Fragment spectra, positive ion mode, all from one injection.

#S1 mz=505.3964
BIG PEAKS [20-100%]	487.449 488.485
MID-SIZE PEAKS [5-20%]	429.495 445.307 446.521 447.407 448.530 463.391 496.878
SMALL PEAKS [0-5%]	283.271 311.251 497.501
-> Ion formula probably C30H53N2O4+. This scan alone may not settle the call. Eluted at 4113 s.

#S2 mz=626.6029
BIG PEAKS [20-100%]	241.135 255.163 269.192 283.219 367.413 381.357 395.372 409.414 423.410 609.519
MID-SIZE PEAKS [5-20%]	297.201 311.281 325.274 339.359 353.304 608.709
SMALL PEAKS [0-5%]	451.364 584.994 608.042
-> Ion formula probably C39H80NO4+. This scan alone may not settle the call. Eluted at 4115 s.

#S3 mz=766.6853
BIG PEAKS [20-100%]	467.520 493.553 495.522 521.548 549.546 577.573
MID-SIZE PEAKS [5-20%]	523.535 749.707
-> The ion is C47H92NO6+. This scan alone may not settle the call. Eluted at 4122 s.

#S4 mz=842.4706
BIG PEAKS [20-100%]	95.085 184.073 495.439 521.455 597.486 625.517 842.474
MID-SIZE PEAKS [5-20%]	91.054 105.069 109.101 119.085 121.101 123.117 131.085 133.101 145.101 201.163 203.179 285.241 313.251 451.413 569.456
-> By mass alone: 145.101 C11H13+, 133.101 C10H13+, 131.085 C10H11+, 123.117 C9H15+, 121.101 C9H13+, 119.085 C9H11+, 109.101 C8H13+, 105.069 C8H9+, 95.085 C7H11+, 91.054 C7H7+. Eluted at 4124 s.

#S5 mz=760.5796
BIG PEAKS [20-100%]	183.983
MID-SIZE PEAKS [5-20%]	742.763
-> The ion is C42H83NO8P+. This scan alone may not settle the call. Some main peaks are unassigned, so the spectrum may be mixed. Eluted at 4127 s.

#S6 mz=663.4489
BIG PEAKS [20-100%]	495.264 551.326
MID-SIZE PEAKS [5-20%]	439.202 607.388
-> Likely Tris(2,4-di-tert-butylphenyl)phosphate, CC(C)(C)c1ccc(OP(=O)(Oc2ccc(C(C)(C)C)cc2C(C)(C)C)Oc2ccc(C(C)(C)C)cc2C(C)(C)C)c(C(C)(C)C)c1 or a close isomer (C42H63O4P, [M+H]+). Class: Organic phosphoric acids and derivatives. Confidence 0.75. Eluted at 4127 s.
Chance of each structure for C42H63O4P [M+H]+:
Tris(2,4-di-tert-butylphenyl)phosphate, CC(C)(C)c1ccc(OP(=O)(Oc2ccc(C(C)(C)C)cc2C(C)(C)C)Oc2ccc(C(C)(C)C)cc2C(C)(C)C)c(C(C)(C)C)c1 (0.40)
tris(3,5-ditert-butylphenyl) phosphate, CC(C)(C)c1cc(OP(=O)(Oc2cc(C(C)(C)C)cc(C(C)(C)C)c2)Oc2cc(C(C)(C)C)cc(C(C)(C)C)c2)cc(C(C)(C)C)c1 (0.04)
something else (0.56)
Annotated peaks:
m/z 439.202 C26H32O4P+
m/z 495.264 C30H40O4P+ loss of C12H24
m/z 551.326 C34H48O4P+ loss of C8H16
m/z 607.388 C38H56O4P+ loss of C4H8

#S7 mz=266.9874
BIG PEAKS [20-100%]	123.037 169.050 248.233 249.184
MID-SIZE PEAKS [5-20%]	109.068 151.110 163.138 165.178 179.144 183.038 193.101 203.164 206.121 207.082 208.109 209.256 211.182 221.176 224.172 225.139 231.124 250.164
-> Likely inorganic or metal-containing ion. This scan alone may not settle the call. Confidence 0.78. Eluted at 4132 s.

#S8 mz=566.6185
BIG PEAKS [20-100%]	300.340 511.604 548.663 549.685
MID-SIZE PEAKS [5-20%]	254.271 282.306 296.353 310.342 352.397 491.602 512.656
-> The ion is C38H80NO+. This scan alone may not settle the call. Eluted at 4134 s.

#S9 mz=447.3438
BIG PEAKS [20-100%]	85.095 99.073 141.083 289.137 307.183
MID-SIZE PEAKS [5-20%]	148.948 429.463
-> Ion formula probably C28H47O4+. This scan alone may not settle the call. Some main peaks are unassigned, so the spectrum may be mixed. Eluted at 4138 s.

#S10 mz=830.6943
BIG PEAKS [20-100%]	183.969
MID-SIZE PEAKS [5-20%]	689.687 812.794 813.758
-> Ion formula probably C48H97NO7P+. This scan alone may not settle the call. Some main peaks are unassigned, so the spectrum may be mixed. Eluted at 4139 s.

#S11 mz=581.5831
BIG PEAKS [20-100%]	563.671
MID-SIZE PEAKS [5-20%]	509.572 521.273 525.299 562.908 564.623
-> Likely inorganic or metal-containing ion. Confidence 0.65. Eluted at 4141 s.

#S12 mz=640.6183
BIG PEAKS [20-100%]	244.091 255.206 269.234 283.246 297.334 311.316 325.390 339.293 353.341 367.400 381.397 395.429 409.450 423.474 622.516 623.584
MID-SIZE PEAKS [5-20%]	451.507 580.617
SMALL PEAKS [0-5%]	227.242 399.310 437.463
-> Ion formula probably C40H82NO4+. This scan alone may not settle the call. Eluted at 4148 s.

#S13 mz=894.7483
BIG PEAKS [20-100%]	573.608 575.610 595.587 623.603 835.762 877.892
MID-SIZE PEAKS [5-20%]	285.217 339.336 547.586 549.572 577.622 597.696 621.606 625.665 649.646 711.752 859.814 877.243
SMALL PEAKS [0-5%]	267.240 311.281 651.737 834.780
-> Ion formula probably C57H100NO6+. Eluted at 4149 s.

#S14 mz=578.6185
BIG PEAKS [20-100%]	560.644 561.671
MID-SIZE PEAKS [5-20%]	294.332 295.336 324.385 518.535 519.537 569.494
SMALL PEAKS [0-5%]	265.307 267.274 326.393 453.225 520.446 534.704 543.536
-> The ion is C39H80NO+. This scan alone may not settle the call. Eluted at 4150 s.

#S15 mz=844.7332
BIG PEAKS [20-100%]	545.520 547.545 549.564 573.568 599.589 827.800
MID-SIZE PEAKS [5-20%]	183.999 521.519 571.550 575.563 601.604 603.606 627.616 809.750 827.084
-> Ion formula probably C53H98NO6+. Eluted at 4152 s.

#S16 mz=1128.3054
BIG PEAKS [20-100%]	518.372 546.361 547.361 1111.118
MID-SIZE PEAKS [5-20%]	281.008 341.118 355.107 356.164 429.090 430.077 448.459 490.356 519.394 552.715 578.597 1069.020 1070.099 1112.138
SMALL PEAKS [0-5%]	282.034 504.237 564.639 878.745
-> Likely siloxane background ion. This scan alone may not settle the call. Confidence 0.90. Eluted at 4153 s.

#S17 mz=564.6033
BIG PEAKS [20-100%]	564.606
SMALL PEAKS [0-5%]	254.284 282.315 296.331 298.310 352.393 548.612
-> Ion formula probably C38H78NO+. Confidence 0.88. Eluted at 4155 s.
Annotated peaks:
m/z 254.284 C17H36N+
m/z 282.315 C19H40N+
m/z 296.331 C20H42N+
m/z 298.310 C19H40NO+
m/z 352.393 C24H50N+
m/z 564.606 C38H78NO+ precursor

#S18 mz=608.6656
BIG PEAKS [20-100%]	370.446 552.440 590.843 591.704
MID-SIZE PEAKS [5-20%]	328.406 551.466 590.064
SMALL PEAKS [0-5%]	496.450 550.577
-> Ion formula probably C41H86NO+. This scan alone may not settle the call. Eluted at 4162 s.

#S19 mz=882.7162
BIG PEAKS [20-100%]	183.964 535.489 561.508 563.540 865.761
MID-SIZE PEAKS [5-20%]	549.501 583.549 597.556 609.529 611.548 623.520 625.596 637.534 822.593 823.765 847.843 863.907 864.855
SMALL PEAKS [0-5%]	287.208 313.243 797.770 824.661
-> Ion formula probably C52H99NO7P+. What was isolated is the M+2 isotope of that ion. Eluted at 4166 s.

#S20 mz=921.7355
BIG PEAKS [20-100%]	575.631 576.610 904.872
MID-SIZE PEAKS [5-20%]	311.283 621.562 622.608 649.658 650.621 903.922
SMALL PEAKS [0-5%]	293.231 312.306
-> Ion formula probably C54H102N2O7P+. This ion alone may not settle the call. Eluted at 4167 s.

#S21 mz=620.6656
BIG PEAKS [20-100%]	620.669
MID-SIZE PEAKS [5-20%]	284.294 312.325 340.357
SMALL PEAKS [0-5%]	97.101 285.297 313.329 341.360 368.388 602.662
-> Ion formula probably C42H86NO+. Confidence 0.67. Eluted at 4172 s.
Chance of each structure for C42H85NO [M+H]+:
N-icosyldocosanamide, CCCCCCCCCCCCCCCCCCCCCC(=O)NCCCCCCCCCCCCCCCCCCCC (0.30)
N-docosylicosanamide, CCCCCCCCCCCCCCCCCCCCCCNC(=O)CCCCCCCCCCCCCCCCCCC (0.12)
N-tetracosyloctadecanamide, CCCCCCCCCCCCCCCCCCCCCCCCNC(=O)CCCCCCCCCCCCCCCCC (0.06)
something else (0.52)
Annotated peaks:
m/z 97.101 C7H13+
m/z 284.294 C18H38NO+
m/z 312.325 C20H42NO+
m/z 340.357 C22H46NO+
m/z 368.388 C24H50NO+
m/z 620.669 C42H86NO+ precursor

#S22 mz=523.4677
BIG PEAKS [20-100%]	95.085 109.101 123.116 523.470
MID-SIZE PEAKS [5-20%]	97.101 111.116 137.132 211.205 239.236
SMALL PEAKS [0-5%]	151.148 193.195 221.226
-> Ion formula probably C33H63O4+. Eluted at 4179 s.
Annotated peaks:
m/z 95.085 C7H11+
m/z 97.101 C7H13+
m/z 109.101 C8H13+
m/z 111.116 C8H15+
m/z 123.116 C9H15+
m/z 137.132 C10H17+
m/z 151.148 C11H19+
m/z 193.195 C14H25+
m/z 211.205 C14H27O+
m/z 221.226 C16H29+
m/z 239.236 C16H31O+
m/z 523.470 C33H63O4+ precursor

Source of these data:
Organism: Homo sapiens
Mass spectrometer: LTQ Orbitrap Velos
Run details: treatment: MERS-CoV delta35 mutant infection; material: Calu-3 2B4 cells; method: lipidomics, positive mode; time: 12 hours
Data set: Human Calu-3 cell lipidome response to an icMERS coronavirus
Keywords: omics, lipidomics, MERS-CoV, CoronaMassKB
